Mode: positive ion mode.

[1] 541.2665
  89.053   14
  124.076   3
  133.081   4
  149.081   3
  177.104   3
  180.099   74
  181.100   5
  182.115   4
  199.135   3
  200.118   3
  230.069   5
  233.080   4 (C13H13O4+)
  273.080   2
  303.176   5 (C15H27O6+)
  305.188   18
  306.184   5
  356.157   3
  380.061   3
  416.179   6
  435.170   4
  521.235   4
  523.257   6
  523.586   3
  538.293   10
  538.796   8
  539.239   8
  539.331   3
  541.267   100 (C27H41O11+ (precursor))
Annotation: Ion formula probably C27H41O11+. This scan alone may not settle the call. RT 3.0 min.
Ranked candidates for C27H40O11 [M+H]+: CC12CCC(OC3OC(C(=O)O)C(O)C(O)C3O)CC1CCC1C2C(=O)CC2(C)C1CCC2(O)C(=O)CO, p=19%; CC12CCC(O)CC1CCC1C2C(=O)CC2(C)C1CCC2(O)C(=O)COC1OC(C(=O)O)C(O)C(O)C1O, p=4%; other, p=77%

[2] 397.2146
  133.064   4
  154.086   4
  157.102   3
  172.097   3
  180.091   3
  196.066   4
  227.038   4
  257.160   3
  266.043   4
  266.147   3
  272.126   100 (C16H18NO3+)
  273.104   4
  273.131   14
  273.167   4
  279.049   3
  281.150   5
  288.162   4
  292.108   3
  317.204   3
  335.180   6
  337.103   17
  338.111   4
  352.244   4
  361.131   3
  365.135   4
  377.008   5
  387.110   4
Annotation: Ion formula probably C23H29N2O4+. This scan alone may not settle the call. RT 3.3 min.

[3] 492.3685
  128.068   4
  280.160   3
  281.130   4
  282.121   3
  428.523   4
  457.271   3
  474.261   3
  474.307   3
  474.360   100 (C29H48NO4+)
  475.363   25
  476.363   4
  489.293   10
Annotation: Ion formula probably C29H50NO5+. This scan alone may not settle the call. RT 3.0 min.

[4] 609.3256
  103.032   5
  145.083   5
  180.100   50 (C10H14NO2+)
  207.077   4 (C10H11N2O3+)
  217.111   4
  221.114   7 (C8H17N2O5+)
  267.155   4
  271.073   4 (C19H11O2+)
  303.172   100
  304.175   14
  305.178   9
  317.114   5
  317.151   12
  318.159   4 (C20H20N3O+)
  359.081   5
  373.183   6 (C19H25N4O4+)
  373.235   4
  417.049   4
  429.248   5
  444.665   5
  464.112   5
  472.255   4 (C29H34N3O3+)
  482.234   5 (C31H32NO4+)
  496.183   5
  575.271   4
  606.264   5
  607.317   23
  609.332   35 (C33H45N4O7+ (precursor))
Annotation: Likely formula C33H44N4O7 ([M+H]+, ion C33H45N4O7+). Class: Tetrapyrroles and derivatives. This scan alone may not settle the call. RT 3.2 min.
Ranked candidates for C33H44N4O7 [M+H]+: CCC1=C(C)C(Cc2[nH]c(Cc3[nH]c(CC4NC(=O)C(C)=C4CCO)c(C)c3CCC(=O)O)c(CCC(=O)O)c2C)NC1=O, p=22%; CC=C1C(=O)NC(Cc2[nH]c(Cc3[nH]c(=CC4NC(=O)C(C)C4CC)c(=CO)c3CCC(=O)O)c(CCC(=O)O)c2C)C1C, p=3%; CCC1C(=O)NC(Cc2[nH]c(Cc3[nH]c(C=C4NC(=O)C(C)C4CC)c(C)c3CCC(=O)O)c(CCC(=O)O)c2C)C1=CO, p=3%; other, p=72%

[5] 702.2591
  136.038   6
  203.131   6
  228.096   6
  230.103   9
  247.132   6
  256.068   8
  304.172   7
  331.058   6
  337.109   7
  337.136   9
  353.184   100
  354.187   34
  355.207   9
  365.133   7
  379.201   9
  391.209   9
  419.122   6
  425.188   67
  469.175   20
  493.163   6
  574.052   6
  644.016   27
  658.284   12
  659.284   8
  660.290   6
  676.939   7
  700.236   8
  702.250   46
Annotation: Formula candidates: C31H44NO17+, score 0.28. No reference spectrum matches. RT 3.2 min.

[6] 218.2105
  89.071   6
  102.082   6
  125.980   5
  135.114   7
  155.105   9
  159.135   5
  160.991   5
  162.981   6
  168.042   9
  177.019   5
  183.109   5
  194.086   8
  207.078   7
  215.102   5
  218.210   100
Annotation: Composition C12H28NO2+; not identified further. This scan alone may not settle the call. RT 2.9 min.

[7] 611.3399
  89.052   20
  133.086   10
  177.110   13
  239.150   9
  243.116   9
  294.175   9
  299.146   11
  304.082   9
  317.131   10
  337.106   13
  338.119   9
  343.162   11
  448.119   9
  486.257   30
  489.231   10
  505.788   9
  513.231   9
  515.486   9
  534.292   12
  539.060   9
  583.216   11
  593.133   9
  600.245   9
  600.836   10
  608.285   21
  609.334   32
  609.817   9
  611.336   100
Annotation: Ion formula probably C33H47N4O7+. This scan alone may not settle the call. RT 2.9 min.

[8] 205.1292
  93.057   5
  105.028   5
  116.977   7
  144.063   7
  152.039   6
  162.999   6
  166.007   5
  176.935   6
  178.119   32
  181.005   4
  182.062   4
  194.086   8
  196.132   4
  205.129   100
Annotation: Composition C10H18N2NaO+; not identified further. This scan alone may not settle the call. RT 3.0 min.

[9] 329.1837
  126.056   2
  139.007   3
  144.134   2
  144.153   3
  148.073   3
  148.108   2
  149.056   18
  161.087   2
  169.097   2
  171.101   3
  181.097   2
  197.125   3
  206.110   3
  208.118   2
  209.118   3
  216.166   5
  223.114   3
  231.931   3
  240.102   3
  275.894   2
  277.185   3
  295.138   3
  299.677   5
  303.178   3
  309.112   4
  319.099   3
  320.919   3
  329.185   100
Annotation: Ion formula probably C17H26N2NaO3+. Another ion of the same compound would help confirm this. RT 3.2 min.

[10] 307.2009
  122.092   10
  126.086   3
  164.107   9 (C10H14NO+)
  180.105   3
  182.116   100 (C10H16NO2+)
  183.119   18
  247.180   19 (C15H23N2O+)
  289.190   8 (C17H25N2O2+)
  307.200   74 (C17H27N2O3+ (precursor))
Annotation: Likely formula C17H26N2O3 ([M+H]+, ion C17H27N2O3+). RT 3.2 min.

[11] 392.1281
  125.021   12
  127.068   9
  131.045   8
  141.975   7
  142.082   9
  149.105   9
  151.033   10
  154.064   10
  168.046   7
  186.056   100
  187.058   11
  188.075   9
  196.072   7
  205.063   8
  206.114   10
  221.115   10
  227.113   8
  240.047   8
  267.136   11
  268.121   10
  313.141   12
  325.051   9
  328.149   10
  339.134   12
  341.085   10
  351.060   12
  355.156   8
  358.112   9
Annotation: Formula candidates: C16H21F3N3O3S+, score 0.31. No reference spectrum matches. RT 2.8 min.

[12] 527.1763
  181.047   100 (C9H9O4+)
  182.050   13
  185.078   18 (C9H13O4+)
  186.080   6
  199.060   9 (C9H11O5+)
  200.062   3
  303.164   3
  325.092   7 (C15H17O8+)
  343.101   15 (C15H19O9+)
  344.108   3
Annotation: Tentatively COc1cc(C(=O)OCC2OC(Oc3cc(OC)c(OC)c(OC)c3)C(O)C(O)C2O)cc(OC)c1O or a related isomer (C24H30O13, [M+H]+). Class: Tannins. RT 2.9 min.
Ranked candidates for C24H30O13 [M+H]+: COc1cc(C(=O)OCC2OC(Oc3cc(OC)c(OC)c(OC)c3)C(O)C(O)C2O)cc(OC)c1O, p=12%; COc1cc(OC)c(OC2OC(COC(=O)c3cc(OC)c(O)c(OC)c3)C(O)C(O)C2O)c(OC)c1 (in silico), p=4%; other, p=84%

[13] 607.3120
  124.077   4
  127.036   3
  164.063   4
  180.099   41
  182.081   4 (C9H12NO3+)
  227.131   3
  247.085   3
  298.137   3
  303.169   100 (C17H23N2O3+)
  304.173   23
  305.180   10 (C12H25N4O5+)
  317.149   9
  337.105   5
  349.172   3
  365.143   6 (C16H21N4O6+)
  453.767   4
  470.226   4
  482.229   12
  483.232   7 (C28H35O7+)
  483.650   3
  484.238   11 (C26H34N3O6+)
  519.035   4
  519.710   4
  547.234   3
  579.464   4
  597.886   3
  607.311   29 (C33H43N4O7+ (precursor))
Annotation: Likely formula C33H42N4O7 ([M+H]+, ion C33H43N4O7+). Class: Tetrapyrroles and derivatives. This scan alone may not settle the call. RT 3.2 min.

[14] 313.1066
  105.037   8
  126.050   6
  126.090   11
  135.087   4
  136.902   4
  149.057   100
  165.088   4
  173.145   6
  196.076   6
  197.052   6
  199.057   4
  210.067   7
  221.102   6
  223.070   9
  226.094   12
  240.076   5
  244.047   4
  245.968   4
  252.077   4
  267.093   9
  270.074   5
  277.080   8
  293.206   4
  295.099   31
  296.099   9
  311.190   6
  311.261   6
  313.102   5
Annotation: Composition C18H17O5+; not identified further. This scan alone may not settle the call. Much of the strong signal is not assigned to this ion. RT 2.9 min.

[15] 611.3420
  83.043   7
  93.064   6 (C2H9N2O2+)
  136.997   6
  162.089   10
  179.920   7
  180.099   100
  181.104   16
  197.120   6
  287.139   7
  292.148   6 (C11H22N3O6+)
  293.192   11 (C14H29O6+)
  303.098   7
  303.174   54 (C22H23O+)
  305.188   46 (C22H25O+)
  317.150   6
  319.174   6
  331.205   7 (C24H27O+)
  368.195   7 (C21H26N3O3+)
  401.163   6
  414.437   6
  484.249   10 (C31H34NO4+)
  485.249   8 (C28H37O7+)
  524.003   6
  534.225   7
  593.224   9
  609.325   26
  609.377   14
  611.348   31 (C33H47N4O7+ (precursor))
Annotation: Likely formula C33H46N4O7 ([M+H]+, ion C33H47N4O7+). Class: Tetrapyrroles and derivatives. This scan alone may not settle the call. RT 3.3 min.

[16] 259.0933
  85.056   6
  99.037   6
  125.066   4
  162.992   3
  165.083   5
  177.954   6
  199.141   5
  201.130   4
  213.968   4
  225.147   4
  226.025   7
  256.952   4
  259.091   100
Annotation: Ion formula probably C13H16NaO4+. Another ion of the same compound would help confirm this. RT 3.1 min.

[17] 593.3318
  225.138   1 (C15H17N2+)
  259.085   1
  285.156   2
  286.163   1 (C14H24NO5+)
  325.144   2
  326.159   1
  330.168   1
  343.166   25
  344.174   33 (C22H22N3O+)
  345.178   6
  362.214   1
  365.140   1
  376.088   1
  467.234   1 (C30H31N2O3+)
  468.250   15
  469.255   11 (C28H37O6+)
  470.259   4
  471.245   1
  565.342   1 (C32H45N4O5+)
  590.367   1
  591.317   11
  593.334   100 (C33H45N4O6+ (precursor))
Annotation: Likely formula C33H44N4O6 ([M+H]+, ion C33H45N4O6+). Class: Tetrapyrroles and derivatives. RT 3.1 min.
Ranked candidates for C33H44N4O6 [M+H]+: CCC1=C(C)C(=O)NC1CC1=NC(=Cc2[nH]c(CC3NC(=O)C(CC)C3C)c(C)c2CCC(=O)O)C(CCC(=O)O)=C1C (in silico), p=12%; CCC=C(C)C(Cc1[nH]c(C=C2N=C(CC3NC(=O)C(C)=C3CC)C(C)=C2CCC(=O)O)c(CCC(=O)O)c1C)NC=O, p=4%; other, p=84%

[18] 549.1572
  181.045   2 (C7H10NaO4+)
  201.121   1
  225.944   1
  233.080   2 (C13H13O4+)
  253.077   1
  303.916   1
  306.194   1
  307.145   1
  313.147   1 (C12H25O9+)
  333.132   1
  337.101   10 (C18H18NaO5+)
  338.104   1
  340.137   1
  349.163   1
  394.136   1
  397.181   1
  398.102   1
  431.022   1
  439.323   1
  467.061   1
  489.582   1
  490.045   1
  511.279   1
  532.687   1
  546.174   1
  546.286   1
  547.229   1
  549.158   100 (C24H30NaO13+ (precursor))
Annotation: Likely formula C24H30O13 ([M+Na]+, ion C24H30NaO13+). Another ion of the same compound would help confirm this. RT 2.9 min.

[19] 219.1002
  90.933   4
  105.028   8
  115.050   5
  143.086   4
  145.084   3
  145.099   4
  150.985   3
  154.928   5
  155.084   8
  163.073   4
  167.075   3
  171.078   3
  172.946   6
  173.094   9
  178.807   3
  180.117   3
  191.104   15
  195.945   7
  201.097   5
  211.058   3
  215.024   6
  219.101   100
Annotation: Ion formula probably C13H15O3+. RT 3.1 min.

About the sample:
Organism: Homo sapiens
Acquired on: maXis
Study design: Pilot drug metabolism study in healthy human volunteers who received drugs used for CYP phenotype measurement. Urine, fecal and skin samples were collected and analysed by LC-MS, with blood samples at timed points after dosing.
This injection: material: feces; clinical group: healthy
Title: DrugMetabolism
Keywords: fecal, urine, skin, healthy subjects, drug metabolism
